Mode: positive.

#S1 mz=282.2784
strong (>30%): 252.268 [C17H34N+ (CH2O lost)] 264.267 282.278 [C18H36NO+ precursor]
medium (5-30%): 95.089 109.101 [C8H13+ (C10H23NO lost)] 133.102 [C10H13+ (C8H23NO lost)] 253.273 265.280
weak (<5%): 96.086 98.109 107.088 110.096 [C7H12N+ (C11H24O lost)] 111.121 119.090 121.100 [C9H13+ (C9H23NO lost)] 165.057 195.107 199.216 207.114 222.146 252.209 262.268
Assignment: Ion C18H36NO+, likely [M+H]+ of C18H35NO; structure open. Elutes at 5.4 min.

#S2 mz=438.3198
strong (>30%): 353.245 [C24H33O2+ (CH11NO3 lost)] 354.249
medium (5-30%): 145.102 [C11H13+] 157.103 [C12H13+] 159.114 184.074 211.150 [C16H19+] 225.158 237.163 [C18H21+] 245.151 252.179 [C11H26NO5+ (C14H18 lost)] 371.257 [C24H35O3+ (CH9NO2 lost)]
weak (<5%): 105.072 107.079 131.083 140.069 161.091 197.123 246.161 253.167 253.192 335.236
Assignment: Tentative composition C25H44NO5+. Elutes at 5.4 min.
Structure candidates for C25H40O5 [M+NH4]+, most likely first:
- COC(=O)CCC(C)C1CCC2C3C(O)CC4CC(=O)CCC4(C)C3CC(O)C12C (0.10)
- COC(=O)CCC(C)C1CCC2C3C(O)CC4CC(O)CCC4(C)C3CC(=O)C12C (0.07)
- COC(=O)CCC(C)C1CCC2C3C(=O)CC4CC(O)CCC4(C)C3CC(O)C12C (0.05)
- none of these (0.78)

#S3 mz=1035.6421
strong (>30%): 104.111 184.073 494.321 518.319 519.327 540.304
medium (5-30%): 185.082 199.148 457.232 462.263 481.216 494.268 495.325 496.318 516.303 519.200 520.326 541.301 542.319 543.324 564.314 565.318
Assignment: Tentative composition C52H97N2O14P2+. A better scan would help confirm this. Elutes at 5.5 min.

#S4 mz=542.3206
strong (>30%): 146.983 337.273 483.249 [C23H41NaO7P+ (C3H9N lost)]
medium (5-30%): 184.073 338.276 359.250 484.245 [C22H40NNaO7P+ (C4H10 lost)] 542.319 [C26H50NNaO7P+ precursor]
weak (<5%): 104.107 [C5H14NO+] 109.102 147.119 147.985 161.135 164.992 [C2H7NaO5P+] 175.152 179.108 240.102 245.227 263.238 272.149 339.279 445.285
Assignment: Ion C26H50NNaO7P+, likely [M+Na]+ of C26H50NO7P; structure open. Elutes at 5.7 min.

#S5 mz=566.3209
strong (>30%): 146.985 [C4H4O4P+] 148.005 184.074 564.273
medium (5-30%): 104.109 [C5H14NO+] 105.073 119.087 [C9H11+] 146.958 149.998 [C3H5NO4P+] 185.071 203.182 [C15H23+] 264.053 361.277 [C23H37O3+] 383.258 420.293 421.271 422.282 507.195 507.246 [C25H41NaO7P+ (C3H9N lost)] 508.256 546.279 547.279
Assignment: The ion is C28H50NNaO7P+. A better scan would help confirm this. Elutes at 5.7 min.

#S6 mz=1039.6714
strong (>30%): 104.111 184.074 [C5H15NO4P+] 518.320 520.338 542.318 544.336
medium (5-30%): 146.982 185.072 459.244 483.245 496.343 510.343 519.316 521.343 543.313 545.328
weak (<5%): 459.175 484.250 497.330 566.286 566.344 1037.652
Assignment: Tentative composition C52H101N2O14P2+. Likely class: Glycerophospholipids. Elutes at 5.8 min.

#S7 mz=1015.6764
strong (>30%): 184.074 [C5H15NO4P+] 496.337 518.320
medium (5-30%): 104.105 146.980 185.065 186.083 459.243 460.252 496.273 497.342 507.256 519.321 520.338 521.347 542.315 566.322 1015.682 [C50H101N2O14P2+ precursor]
weak (<5%): 460.218 483.250 519.233 543.341
Assignment: A weak lead: LPC 17:1, C25H50NO7P, [2M+H]+. This ion alone may not settle the call. Elutes at 5.8 min.

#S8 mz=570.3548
strong (>30%): 104.109 [C5H14NO+] 184.073 [C5H15NO4P+] 509.263
medium (5-30%): 125.000 [C2H6O4P+] 146.983 185.078 363.283 510.267
weak (<5%): 105.115 119.091 176.997 184.010 186.077 197.088 258.110 364.288 465.235 509.110 511.222 511.262 552.341 568.314
Assignment: Ion C30H53NO7P+, likely [M+H]+ of C30H52NO7P; structure open. Likely class: Glycerophospholipids. A better scan would help confirm this. Elutes at 5.9 min.

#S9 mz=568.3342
strong (>30%): 104.110 184.072 [C5H15NO4P+] 509.264 [C27H42O7P+ (C3H9N lost)]
medium (5-30%): 146.981 363.287 510.261 [C26H41NO7P+ (C4H10 lost)] 511.260 568.335
weak (<5%): 104.080 105.072 105.114 125.001 164.989 176.992 181.025 264.054 364.293 385.237 465.237 [C25H38O6P+ (C5H13NO lost)] 509.103 510.124 510.151
Assignment: Likely the lipid LPC 22:6 (C30H50NO7P, [M+H]+). A better scan would help confirm this. Elutes at 6.0 min.

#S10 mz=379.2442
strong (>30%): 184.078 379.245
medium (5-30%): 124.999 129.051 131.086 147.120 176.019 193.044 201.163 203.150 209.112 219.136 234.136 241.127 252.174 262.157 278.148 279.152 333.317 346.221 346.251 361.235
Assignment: Tentative composition C20H36NaO5+. This ion alone may not settle the call. Elutes at 6.0 min.

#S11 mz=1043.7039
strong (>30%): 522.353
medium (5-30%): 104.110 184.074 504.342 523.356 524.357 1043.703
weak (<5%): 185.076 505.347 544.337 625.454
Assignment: The ion is C52H105N2O14P2+. Much of the strong signal is not assigned to this ion. Elutes at 6.1 min.

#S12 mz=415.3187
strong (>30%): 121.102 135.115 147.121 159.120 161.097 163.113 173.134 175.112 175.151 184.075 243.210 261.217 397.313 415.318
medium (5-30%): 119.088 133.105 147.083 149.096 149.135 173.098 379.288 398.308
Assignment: Precursor loses H2O to 397.313. Fragments with one fitting formula: 149.135 C11H17+, 121.102 C9H13+. Elutes at 6.2 min.

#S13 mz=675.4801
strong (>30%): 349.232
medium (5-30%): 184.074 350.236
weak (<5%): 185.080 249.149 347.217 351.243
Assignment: Tentative composition C38H68NaO8+. Elutes at 6.3 min.

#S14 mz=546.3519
strong (>30%): 146.983 341.304 [C21H41O3+] 487.277 [C23H45NaO7P+ (C3H9N lost)]
medium (5-30%): 164.993 [C2H7NaO5P+] 184.074 285.280 [C18H37O2+] 342.306 485.267 488.282 546.349 [C26H54NNaO7P+ precursor]
weak (<5%): 95.089 97.104 104.109 [C5H14NO+] 111.121 147.988 240.098 267.270 286.282 343.308 363.286 487.180 489.286
Assignment: Likely the lipid LPC 18:0 (C26H54NO7P, [M+Na]+). Elutes at 6.3 min.

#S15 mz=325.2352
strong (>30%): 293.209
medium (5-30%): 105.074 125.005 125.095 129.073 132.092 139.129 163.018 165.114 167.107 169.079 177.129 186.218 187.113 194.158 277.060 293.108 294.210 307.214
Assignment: Tentative composition C19H33O4+. This ion alone may not settle the call. Elutes at 6.6 min.

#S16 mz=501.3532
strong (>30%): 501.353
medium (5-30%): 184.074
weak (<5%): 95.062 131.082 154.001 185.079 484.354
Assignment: No annotation. Elutes at 6.7 min.

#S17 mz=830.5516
strong (>30%): 184.074 647.486 771.481 [C39H73NaO11P+ (C3H9N lost)]
medium (5-30%): 146.984 648.483 [C36H67NNaO7+ (C6H15O4P lost)] 649.511 650.519 772.421 772.484 773.503 [C39H75NaO11P+ (C3H7N lost)] 830.552
weak (<5%): 185.077 341.313 627.537 645.451 646.470 649.412 651.514 769.435 771.345 774.483 774.522
Assignment: Tentative composition C42H82NNaO11P+. Elutes at 6.8 min.

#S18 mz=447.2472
strong (>30%): 313.270 447.245 [C20H41NaO7P+ precursor]
medium (5-30%): 113.002 134.984 184.075 209.022 314.274 353.267 [C19H38NaO4+ (CH3O3P lost)] 429.239 [C20H39NaO6P+ (H2O lost)]
weak (<5%): 95.091 123.123 152.993 165.092 [C10H13O2+] 169.026 176.990 239.236 [C16H31O+] 257.241 315.262 315.283 337.275 [C19H38NaO3+ (CH3O4P lost)] 354.258 415.205
Assignment: [M+Na]+ of C20H41O7P; a weak lead is CCCCCCCCCCCCCCCC(=O)OCC(O)COP(=O)(O)OC or something close to it. A better scan would help confirm this. Elutes at 6.8 min.
Structure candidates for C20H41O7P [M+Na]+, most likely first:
- CCCCCCCCCCCCCCCC(=O)OCC(O)COP(=O)(O)OC (0.58)
- none of these (0.42)

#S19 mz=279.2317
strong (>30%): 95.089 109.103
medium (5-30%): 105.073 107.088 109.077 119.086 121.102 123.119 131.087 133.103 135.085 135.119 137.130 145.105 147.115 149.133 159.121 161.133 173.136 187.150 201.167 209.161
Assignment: The ion is C18H31O2+. A better scan would help confirm this. Much of the strong signal is not assigned to this ion. Elutes at 6.9 min.

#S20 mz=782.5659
strong (>30%): 146.983 184.075
medium (5-30%): 577.518 599.497 600.509 723.495 [C39H73NaO8P+ (C3H9N lost)] 724.496 782.565 [C42H82NNaO8P+ precursor]
weak (<5%): 164.996 185.077 361.231 447.248 448.253 467.250 469.222 575.493 578.525 597.492 598.487 721.479 725.505 780.548
Assignment: Tentative composition C42H82NNaO8P+. Elutes at 6.9 min.

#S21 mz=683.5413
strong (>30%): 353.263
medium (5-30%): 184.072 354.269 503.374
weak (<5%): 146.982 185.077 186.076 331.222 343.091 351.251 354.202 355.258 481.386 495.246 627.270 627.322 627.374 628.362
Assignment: Tentative composition C38H76NaO8+. A better scan would help confirm this. Elutes at 7.1 min.

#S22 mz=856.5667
strong (>30%): 184.074 673.498
medium (5-30%): 146.985 [C4H4O4P+] 185.076 671.490 672.497 674.503 675.498 795.472 797.496 [C41H75NaO11P+ (C3H9N lost)] 798.503 801.504 854.558 856.568 [C44H84NNaO11P+ precursor]
weak (<5%): 104.107 169.030 669.462 671.425 674.448 796.490 799.515 854.499
Assignment: Tentative composition C44H84NNaO11P+. Elutes at 7.2 min.

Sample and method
Source given for the study: animalia
Instrument: maXis
Preparation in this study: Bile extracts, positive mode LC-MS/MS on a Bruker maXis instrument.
Material: bile
Method: positive mode LC-MS/MS, maXis
Title: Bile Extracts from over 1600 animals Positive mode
Tags: Bile Acids, Animals, Bile Salts
